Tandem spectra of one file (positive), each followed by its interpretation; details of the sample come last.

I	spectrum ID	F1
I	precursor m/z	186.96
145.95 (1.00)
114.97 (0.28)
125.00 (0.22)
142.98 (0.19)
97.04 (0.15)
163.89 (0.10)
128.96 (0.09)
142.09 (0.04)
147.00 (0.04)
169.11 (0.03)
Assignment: Likely inorganic or metal-containing ion. A better scan would help confirm this. Elutes at 3.6 min. Collision energy 35.

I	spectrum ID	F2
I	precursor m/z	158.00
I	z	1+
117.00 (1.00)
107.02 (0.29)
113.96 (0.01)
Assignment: Likely inorganic or metal-containing ion. A better scan would help confirm this. Elutes at 3.6 min. Collision energy 35.

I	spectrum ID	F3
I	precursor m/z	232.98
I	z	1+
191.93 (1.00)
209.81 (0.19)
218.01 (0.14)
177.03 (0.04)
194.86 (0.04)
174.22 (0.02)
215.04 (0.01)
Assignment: Likely inorganic or metal-containing ion. Elutes at 3.5 min. Collision energy 35.

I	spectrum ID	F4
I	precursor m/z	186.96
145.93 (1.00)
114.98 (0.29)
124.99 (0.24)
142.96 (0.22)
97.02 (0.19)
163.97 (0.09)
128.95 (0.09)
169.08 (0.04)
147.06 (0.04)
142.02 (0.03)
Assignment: Likely inorganic or metal-containing ion. A better scan would help confirm this. Elutes at 3.5 min. Collision energy 35.

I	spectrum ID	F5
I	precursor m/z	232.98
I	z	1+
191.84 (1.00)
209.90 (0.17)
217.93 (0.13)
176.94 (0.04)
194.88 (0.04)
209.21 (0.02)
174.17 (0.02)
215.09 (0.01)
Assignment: Likely inorganic or metal-containing ion. Elutes at 3.7 min. Collision energy 35.

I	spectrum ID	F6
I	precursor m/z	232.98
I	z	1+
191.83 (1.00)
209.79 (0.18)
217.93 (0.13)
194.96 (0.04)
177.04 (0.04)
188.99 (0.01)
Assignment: Likely inorganic or metal-containing ion. Elutes at 3.4 min. Collision energy 35.

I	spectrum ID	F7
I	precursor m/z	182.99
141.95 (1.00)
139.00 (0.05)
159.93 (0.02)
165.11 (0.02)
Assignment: Likely inorganic or metal-containing ion. Elutes at 3.8 min. Collision energy 35.

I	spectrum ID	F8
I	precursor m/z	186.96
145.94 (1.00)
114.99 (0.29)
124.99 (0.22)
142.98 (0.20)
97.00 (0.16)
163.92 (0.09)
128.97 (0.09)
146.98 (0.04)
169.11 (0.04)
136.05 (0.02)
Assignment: Likely inorganic or metal-containing ion. Elutes at 3.9 min. Collision energy 35.

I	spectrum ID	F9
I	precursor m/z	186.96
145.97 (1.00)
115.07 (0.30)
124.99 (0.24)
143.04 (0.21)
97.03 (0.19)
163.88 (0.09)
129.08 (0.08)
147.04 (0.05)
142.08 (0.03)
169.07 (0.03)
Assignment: Likely inorganic or metal-containing ion. A better scan would help confirm this. Elutes at 3.7 min. Collision energy 35.

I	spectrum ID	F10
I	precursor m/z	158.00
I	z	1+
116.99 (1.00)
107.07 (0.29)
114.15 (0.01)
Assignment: Likely inorganic or metal-containing ion. A better scan would help confirm this. Elutes at 3.6 min. Collision energy 35.

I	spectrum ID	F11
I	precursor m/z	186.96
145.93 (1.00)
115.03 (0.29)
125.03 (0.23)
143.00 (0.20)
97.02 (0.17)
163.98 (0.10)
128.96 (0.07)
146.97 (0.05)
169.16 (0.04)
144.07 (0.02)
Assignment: Likely inorganic or metal-containing ion. A better scan would help confirm this. Elutes at 3.8 min. Collision energy 35.

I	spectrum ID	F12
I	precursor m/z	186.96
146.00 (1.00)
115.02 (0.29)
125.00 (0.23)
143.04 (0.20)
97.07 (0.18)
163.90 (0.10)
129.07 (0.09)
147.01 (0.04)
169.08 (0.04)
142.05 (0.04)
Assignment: Likely inorganic or metal-containing ion. A better scan would help confirm this. Elutes at 3.5 min. Collision energy 35.

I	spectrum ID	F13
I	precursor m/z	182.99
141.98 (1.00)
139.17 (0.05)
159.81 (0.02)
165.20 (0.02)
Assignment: Likely inorganic or metal-containing ion. Elutes at 3.5 min. Collision energy 35.

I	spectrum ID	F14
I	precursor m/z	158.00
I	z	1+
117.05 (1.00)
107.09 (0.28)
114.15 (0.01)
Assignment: Likely inorganic or metal-containing ion. A better scan would help confirm this. Elutes at 3.5 min. Collision energy 35.

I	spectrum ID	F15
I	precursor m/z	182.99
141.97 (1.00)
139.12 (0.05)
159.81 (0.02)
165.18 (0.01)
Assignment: Likely inorganic or metal-containing ion. Elutes at 3.5 min. Collision energy 35.

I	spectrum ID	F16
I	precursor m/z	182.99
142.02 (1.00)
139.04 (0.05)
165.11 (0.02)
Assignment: Likely inorganic or metal-containing ion. A better scan would help confirm this. Elutes at 3.4 min. Collision energy 35.

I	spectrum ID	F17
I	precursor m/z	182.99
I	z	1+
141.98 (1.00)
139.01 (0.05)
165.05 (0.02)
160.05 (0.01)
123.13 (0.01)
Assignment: Likely inorganic or metal-containing ion. Elutes at 3.7 min. Collision energy 35.

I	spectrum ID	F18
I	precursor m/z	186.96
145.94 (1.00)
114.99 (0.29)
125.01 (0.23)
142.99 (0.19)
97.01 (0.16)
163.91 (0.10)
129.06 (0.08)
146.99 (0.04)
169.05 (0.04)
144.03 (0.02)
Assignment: Likely inorganic or metal-containing ion. A better scan would help confirm this. Elutes at 3.6 min. Collision energy 35.

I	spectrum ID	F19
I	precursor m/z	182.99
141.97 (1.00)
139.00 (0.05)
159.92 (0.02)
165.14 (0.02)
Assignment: Likely inorganic or metal-containing ion. Elutes at 3.6 min. Collision energy 35.

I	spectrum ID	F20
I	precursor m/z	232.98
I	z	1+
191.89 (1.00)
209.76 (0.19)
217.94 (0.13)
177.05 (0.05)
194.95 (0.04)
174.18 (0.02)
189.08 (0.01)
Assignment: Likely inorganic or metal-containing ion. Elutes at 3.6 min. Collision energy 35.

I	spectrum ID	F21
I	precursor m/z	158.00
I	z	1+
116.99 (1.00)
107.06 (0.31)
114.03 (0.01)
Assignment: Likely inorganic or metal-containing ion. A better scan would help confirm this. Elutes at 3.7 min. Collision energy 35.

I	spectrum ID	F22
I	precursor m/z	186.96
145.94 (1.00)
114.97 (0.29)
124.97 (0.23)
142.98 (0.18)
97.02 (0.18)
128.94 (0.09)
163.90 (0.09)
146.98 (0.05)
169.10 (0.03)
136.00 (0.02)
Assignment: Likely inorganic or metal-containing ion. Elutes at 3.5 min. Collision energy 35.

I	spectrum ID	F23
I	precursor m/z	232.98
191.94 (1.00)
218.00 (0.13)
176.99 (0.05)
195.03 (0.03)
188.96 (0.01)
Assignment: Likely inorganic or metal-containing ion. A better scan would help confirm this. Elutes at 3.6 min. Collision energy 35.

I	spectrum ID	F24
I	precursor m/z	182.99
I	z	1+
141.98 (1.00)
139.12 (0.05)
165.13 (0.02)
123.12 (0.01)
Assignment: Likely inorganic or metal-containing ion. Elutes at 3.7 min. Collision energy 35.

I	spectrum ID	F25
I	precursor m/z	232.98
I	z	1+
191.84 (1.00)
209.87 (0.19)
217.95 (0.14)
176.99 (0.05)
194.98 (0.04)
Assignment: Likely inorganic or metal-containing ion. A better scan would help confirm this. Elutes at 3.7 min. Collision energy 35.

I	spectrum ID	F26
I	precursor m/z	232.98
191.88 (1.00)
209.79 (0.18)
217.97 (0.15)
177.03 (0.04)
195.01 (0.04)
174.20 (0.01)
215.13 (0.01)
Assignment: Likely inorganic or metal-containing ion. A better scan would help confirm this. Elutes at 3.8 min. Collision energy 35.

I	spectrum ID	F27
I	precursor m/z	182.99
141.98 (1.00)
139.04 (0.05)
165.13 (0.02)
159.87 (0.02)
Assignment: Likely inorganic or metal-containing ion. Elutes at 3.8 min. Collision energy 35.

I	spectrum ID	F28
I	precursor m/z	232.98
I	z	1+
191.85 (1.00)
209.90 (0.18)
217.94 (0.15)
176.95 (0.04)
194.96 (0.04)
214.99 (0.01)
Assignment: Likely inorganic or metal-containing ion. Elutes at 3.6 min. Collision energy 35.

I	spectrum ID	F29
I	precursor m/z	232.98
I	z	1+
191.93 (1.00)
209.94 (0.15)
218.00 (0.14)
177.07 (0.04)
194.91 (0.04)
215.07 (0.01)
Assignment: Likely inorganic or metal-containing ion. A better scan would help confirm this. Elutes at 3.8 min. Collision energy 35.

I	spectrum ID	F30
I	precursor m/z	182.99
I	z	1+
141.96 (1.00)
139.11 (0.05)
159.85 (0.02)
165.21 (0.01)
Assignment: Likely inorganic or metal-containing ion. Elutes at 3.7 min. Collision energy 35.

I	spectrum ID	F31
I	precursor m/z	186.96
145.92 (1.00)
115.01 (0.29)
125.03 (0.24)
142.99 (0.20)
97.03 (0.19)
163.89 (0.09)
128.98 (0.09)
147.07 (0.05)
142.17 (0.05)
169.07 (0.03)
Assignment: Likely inorganic or metal-containing ion. A better scan would help confirm this. Elutes at 3.7 min. Collision energy 35.

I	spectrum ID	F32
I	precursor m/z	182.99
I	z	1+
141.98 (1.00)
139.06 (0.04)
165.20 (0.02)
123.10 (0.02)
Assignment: Likely inorganic or metal-containing ion. Elutes at 3.6 min. Collision energy 35.

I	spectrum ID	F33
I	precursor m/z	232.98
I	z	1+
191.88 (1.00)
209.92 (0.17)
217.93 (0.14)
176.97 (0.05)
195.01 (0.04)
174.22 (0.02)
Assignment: Likely inorganic or metal-containing ion. Elutes at 3.5 min. Collision energy 35.

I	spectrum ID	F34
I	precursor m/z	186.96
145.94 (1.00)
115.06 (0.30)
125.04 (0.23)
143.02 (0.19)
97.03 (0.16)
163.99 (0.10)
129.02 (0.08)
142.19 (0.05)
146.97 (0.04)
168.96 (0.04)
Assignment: Likely inorganic or metal-containing ion. A better scan would help confirm this. Elutes at 3.8 min. Collision energy 35.

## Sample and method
Listed for the study as a whole: Physcomitrium patens, blank sample
Instrument: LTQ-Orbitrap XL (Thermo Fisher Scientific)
Sample metadata: strain: Gransden; treatment: control; tissue: gametophore; organism: Physcomitrium patens
Project: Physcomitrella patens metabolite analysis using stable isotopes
